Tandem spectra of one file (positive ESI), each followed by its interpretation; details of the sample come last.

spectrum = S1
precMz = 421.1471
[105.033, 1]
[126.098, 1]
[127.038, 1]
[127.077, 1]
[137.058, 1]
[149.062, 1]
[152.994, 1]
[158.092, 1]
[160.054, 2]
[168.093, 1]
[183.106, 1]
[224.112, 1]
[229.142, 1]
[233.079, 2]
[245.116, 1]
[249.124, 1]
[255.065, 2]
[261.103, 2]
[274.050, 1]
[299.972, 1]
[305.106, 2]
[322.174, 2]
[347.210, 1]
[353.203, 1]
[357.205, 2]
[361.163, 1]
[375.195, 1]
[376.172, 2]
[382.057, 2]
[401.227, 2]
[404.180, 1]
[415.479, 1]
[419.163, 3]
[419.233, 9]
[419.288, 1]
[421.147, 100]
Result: Best ion formula, uncertain: C20H22N4NaO5+. This ion alone may not settle the call. Retention 3.9 min.

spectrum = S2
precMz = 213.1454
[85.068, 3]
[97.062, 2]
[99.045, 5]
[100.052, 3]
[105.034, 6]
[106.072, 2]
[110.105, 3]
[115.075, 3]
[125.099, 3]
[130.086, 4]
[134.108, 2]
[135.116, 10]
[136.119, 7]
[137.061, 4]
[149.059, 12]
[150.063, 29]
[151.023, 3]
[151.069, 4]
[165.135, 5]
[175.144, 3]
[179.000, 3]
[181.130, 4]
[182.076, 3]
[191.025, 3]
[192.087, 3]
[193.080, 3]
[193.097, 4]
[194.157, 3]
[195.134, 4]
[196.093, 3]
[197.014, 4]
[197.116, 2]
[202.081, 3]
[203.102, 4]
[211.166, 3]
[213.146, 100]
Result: Neutral losses: H2O to 195.134. No formula scored well. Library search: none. Retention 3.7 min.

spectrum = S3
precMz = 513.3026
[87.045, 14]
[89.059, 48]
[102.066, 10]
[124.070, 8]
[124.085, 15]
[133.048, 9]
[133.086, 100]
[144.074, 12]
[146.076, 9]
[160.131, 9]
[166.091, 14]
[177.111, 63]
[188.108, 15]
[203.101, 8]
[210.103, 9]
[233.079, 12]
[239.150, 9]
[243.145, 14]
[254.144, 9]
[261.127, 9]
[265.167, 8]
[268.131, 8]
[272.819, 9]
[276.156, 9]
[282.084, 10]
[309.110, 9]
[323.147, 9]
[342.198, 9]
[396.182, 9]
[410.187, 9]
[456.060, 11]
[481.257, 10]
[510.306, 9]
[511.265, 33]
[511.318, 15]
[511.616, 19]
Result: By mass alone: 133.086 C6H13O3+, 89.059 C4H9O2+. Often a marker: 133.086 (polyethylene glycol unit), 89.059 (polyethylene glycol unit); isomers are possible. No formula scored well. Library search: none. Retention 3.7 min.

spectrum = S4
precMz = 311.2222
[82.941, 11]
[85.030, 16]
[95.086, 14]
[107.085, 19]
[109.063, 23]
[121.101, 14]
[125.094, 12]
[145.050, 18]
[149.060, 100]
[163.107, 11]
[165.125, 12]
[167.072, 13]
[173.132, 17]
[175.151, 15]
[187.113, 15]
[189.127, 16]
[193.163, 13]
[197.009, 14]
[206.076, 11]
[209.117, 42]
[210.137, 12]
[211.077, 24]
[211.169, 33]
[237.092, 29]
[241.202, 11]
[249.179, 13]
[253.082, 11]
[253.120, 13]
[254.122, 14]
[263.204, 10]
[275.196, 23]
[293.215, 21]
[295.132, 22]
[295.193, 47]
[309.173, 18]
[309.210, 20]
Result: Best ion formula, uncertain: C18H31O4+. Some main peaks are unassigned, so the spectrum may be mixed. Retention 3.7 min.

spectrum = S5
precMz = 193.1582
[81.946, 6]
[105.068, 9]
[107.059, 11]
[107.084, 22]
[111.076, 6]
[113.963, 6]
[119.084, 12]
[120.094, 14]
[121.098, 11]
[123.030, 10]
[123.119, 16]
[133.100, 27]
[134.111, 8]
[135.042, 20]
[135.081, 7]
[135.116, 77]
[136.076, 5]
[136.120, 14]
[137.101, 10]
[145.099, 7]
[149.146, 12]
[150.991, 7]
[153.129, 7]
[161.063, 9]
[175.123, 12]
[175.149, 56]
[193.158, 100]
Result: The ion is C13H21O+. This scan alone may not settle the call. Retention 3.7 min.

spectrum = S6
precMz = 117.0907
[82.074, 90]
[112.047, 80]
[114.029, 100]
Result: Likely formula C6H12O2 ([M+H]+, ion C6H13O2+). Retention 3.9 min.

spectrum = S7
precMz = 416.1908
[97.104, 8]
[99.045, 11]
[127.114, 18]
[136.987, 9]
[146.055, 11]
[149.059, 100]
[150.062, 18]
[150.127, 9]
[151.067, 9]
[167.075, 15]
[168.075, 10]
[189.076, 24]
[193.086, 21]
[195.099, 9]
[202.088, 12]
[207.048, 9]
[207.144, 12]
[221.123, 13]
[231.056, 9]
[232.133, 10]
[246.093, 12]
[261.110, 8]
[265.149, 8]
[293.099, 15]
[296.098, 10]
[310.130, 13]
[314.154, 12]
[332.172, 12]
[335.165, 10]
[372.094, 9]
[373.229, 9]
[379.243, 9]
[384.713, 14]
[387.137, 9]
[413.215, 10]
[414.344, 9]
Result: Best ion formula, uncertain: C20H26N5O5+. This scan alone may not settle the call. Retention 3.8 min.
Peaks:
- 332.172: C16H22N5O3+
- 310.130: C16H16N5O2+
- 296.098: C11H14N5O5+
- 293.099: C13H15N3O5+•
- 232.133: C14H18NO2+
- 221.123: C7H17N4O4+
- 207.144: C7H19N4O3+
- 193.086: C11H13O3+
- 150.127: C10H16N+
- 149.059: C9H9O2+
- 146.055: C4H8N3O3+
- 99.045: C5H7O2+

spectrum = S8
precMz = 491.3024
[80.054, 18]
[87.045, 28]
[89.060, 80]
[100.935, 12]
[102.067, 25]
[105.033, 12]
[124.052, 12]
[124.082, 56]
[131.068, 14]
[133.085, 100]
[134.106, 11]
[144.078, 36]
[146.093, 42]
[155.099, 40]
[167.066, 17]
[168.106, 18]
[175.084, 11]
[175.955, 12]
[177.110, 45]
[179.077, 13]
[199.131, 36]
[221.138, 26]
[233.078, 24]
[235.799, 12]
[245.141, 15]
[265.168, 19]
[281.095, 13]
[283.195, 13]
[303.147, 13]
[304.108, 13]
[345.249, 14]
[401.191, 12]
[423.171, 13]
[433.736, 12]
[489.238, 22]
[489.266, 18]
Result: By mass alone: 89.060 C4H9O2+, 87.045 C4H7O2+. Often a marker: 89.060 (polyethylene glycol unit); isomers are possible. No formula scored well. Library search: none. Retention 3.6 min.

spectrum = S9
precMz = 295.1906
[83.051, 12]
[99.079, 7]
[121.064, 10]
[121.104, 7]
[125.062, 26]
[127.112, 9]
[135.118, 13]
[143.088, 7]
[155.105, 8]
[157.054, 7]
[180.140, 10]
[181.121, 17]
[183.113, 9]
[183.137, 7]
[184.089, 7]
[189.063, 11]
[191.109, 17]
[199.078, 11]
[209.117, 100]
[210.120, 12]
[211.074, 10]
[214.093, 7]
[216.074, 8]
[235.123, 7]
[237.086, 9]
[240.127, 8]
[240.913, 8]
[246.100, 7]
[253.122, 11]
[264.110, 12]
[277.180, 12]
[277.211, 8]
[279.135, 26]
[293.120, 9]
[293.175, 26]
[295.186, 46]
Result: The ion is C17H27O4+. Retention 3.7 min.

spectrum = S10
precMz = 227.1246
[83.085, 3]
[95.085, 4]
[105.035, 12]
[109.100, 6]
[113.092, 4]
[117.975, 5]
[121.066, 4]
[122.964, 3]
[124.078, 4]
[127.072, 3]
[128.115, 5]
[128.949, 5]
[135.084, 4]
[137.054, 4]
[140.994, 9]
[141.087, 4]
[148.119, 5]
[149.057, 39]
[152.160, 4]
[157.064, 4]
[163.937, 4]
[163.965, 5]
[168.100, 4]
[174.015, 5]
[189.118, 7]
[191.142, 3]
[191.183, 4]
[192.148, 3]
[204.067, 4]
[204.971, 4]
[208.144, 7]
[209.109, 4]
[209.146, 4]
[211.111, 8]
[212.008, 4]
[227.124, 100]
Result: By mass alone: 83.085 C6H11+. No formula scored well. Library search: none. Retention 3.9 min.

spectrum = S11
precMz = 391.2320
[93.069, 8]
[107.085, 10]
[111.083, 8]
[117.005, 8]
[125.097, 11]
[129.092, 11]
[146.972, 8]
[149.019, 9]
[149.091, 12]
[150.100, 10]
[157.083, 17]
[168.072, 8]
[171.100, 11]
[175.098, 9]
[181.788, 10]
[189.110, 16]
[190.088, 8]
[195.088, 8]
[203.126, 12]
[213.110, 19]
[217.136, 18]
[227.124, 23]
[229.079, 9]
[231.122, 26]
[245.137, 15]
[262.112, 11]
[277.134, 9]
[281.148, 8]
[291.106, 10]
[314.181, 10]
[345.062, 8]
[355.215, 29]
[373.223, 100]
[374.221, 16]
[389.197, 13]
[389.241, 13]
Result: Best ion formula, uncertain: C20H31N4O4+. This scan alone may not settle the call. Retention 3.8 min.
Peaks:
- 373.223: C20H29N4O3+
- 281.148: C14H21N2O4+
- 277.134: C18H17N2O+
- 231.122: C12H15N4O+
- 213.110: C9H15N3O3+•
- 195.088: C8H11N4O2+
- 175.098: C9H11N4+
- 149.091: C5H13N2O3+
- 125.097: C8H13O+
- 107.085: C8H11+

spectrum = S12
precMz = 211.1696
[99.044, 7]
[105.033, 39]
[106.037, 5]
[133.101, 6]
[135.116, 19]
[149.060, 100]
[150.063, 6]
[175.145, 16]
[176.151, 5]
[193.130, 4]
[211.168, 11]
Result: The ion is C13H23O2+. This scan alone may not settle the call. Some main peaks are unassigned, so the spectrum may be mixed. Retention 3.8 min.

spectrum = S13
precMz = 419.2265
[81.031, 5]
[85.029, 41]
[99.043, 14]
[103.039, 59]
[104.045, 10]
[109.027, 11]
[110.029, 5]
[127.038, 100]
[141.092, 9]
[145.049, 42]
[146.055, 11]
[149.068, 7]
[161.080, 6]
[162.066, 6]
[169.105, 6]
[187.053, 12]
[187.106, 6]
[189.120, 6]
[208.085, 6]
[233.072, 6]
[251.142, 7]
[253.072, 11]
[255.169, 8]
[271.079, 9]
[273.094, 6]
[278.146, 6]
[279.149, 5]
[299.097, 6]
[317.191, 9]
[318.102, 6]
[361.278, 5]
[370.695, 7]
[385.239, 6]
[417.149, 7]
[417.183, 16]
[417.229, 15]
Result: Best ion formula, uncertain: C20H35O9+. Retention 3.8 min.
Peaks:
- 161.080: C7H13O4+
- 145.049: C6H9O4+
- 141.092: C8H13O2+
- 127.038: C6H7O3+
- 103.039: C4H7O3+
- 99.043: C5H7O2+
- 85.029: C4H5O2+

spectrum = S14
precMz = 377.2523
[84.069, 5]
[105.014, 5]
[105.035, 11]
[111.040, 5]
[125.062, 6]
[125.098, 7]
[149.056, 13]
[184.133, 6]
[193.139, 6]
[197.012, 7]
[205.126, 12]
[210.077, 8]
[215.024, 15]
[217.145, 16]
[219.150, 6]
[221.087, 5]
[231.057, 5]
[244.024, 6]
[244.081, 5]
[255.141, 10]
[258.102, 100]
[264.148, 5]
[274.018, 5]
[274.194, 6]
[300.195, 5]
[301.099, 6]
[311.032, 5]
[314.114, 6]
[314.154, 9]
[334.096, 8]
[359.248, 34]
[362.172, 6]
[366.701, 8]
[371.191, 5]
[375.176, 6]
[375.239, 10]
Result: The ion is C19H37O7+. This scan alone may not settle the call. Some main peaks are unassigned, so the spectrum may be mixed. Retention 3.9 min.

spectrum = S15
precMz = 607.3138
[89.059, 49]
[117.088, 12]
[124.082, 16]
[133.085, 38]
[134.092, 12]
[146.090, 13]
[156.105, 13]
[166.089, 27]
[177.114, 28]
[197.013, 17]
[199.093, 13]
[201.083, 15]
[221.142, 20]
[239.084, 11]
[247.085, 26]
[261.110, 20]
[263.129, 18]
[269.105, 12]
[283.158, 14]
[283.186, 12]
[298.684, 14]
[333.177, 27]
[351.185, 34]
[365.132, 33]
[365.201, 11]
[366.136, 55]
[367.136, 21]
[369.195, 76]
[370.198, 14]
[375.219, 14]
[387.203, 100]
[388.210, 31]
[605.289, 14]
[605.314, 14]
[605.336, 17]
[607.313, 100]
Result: Likely formula C33H42N4O7 ([M+H]+, ion C33H43N4O7+). Class: Tetrapyrroles and derivatives. This scan alone may not settle the call. Retention 4.0 min.
Peaks:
- 607.313: precursor
- 387.203: C20H27N4O4+
- 369.195: C25H25N2O+
- 367.136: C16H21N3O7+•
- 365.132: C17H21N2O7+
- 333.177: C13H25N4O6+
- 283.186: C11H27N2O6+
- 269.105: C16H15NO3+•
- 261.110: C13H15N3O3+•
- 247.085: C16H11N2O+
- 239.084: C19H11+
- 199.093: C5H15N2O6+
- 134.092: C4H12N3O2+

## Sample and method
Sample origin: Homo sapiens
MS platform: maXis
Study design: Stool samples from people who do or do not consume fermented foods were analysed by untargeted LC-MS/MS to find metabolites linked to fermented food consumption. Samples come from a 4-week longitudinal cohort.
Material: feces
Study: Danone fermentation study
